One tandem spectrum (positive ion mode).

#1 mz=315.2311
315.2310 ... 999 [precursor], 297.2218 ... 349 [C21H29O+ (H2O lost)], 255.2109 ... 112 [C19H27+ (C2H4O2 lost)], 175.1485 ... 93 [C13H19+], 149.1330 ... 59 [C11H17+], 149.0962 ... 82 [C10H13O+], 145.1018 ... 83 [C11H13+], 135.0809 ... 150 [C9H11O+], 122.1070 ... 58, 81.0703 ... 80 [C6H9+], 56.9296 ... 48
Interpretation: [M+H]+ of C21H30O2; best candidate, uncertain: 16-Dehydropregnenolone, CC(=O)C1=CCC2C3CC=C4CC(O)CCC4(C)C3CCC12C. RT = 354 s.
Structure candidates, most likely first: 57% 16-Dehydropregnenolone, CC(=O)C1=CCC2C3CC=C4CC(O)CCC4(C)C3CCC12C as [M+H]+ | 7% 17alpha-hydroxypregnenolone, CC(=O)C1(O)CCC2C3CC=C4CC(O)CCC4(C)C3CCC21C as [M+H-H2O]+ | 4% CC(=O)C1=CCC2(C)C(CCC3C4CCC(=O)C4(C)CCC32)C1 as [M+H]+ | 4% C=C1CCC(O)CC1=CC=C1CCCC2(C)C(C(C)=O)CCC12 as [M+H]+ | 28% not listed

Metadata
Source: Rattus norvegicus
Mass spectrometer: Q Exactive
Sample: extract: 50% MeOH; method: C18 reverse phase, positive mode, Q Exactive; setting: site NY; material: cecum
Data set: CMI - SEED - Cecum Metabolomics
Tags: rat, cecum, SEED, CMI
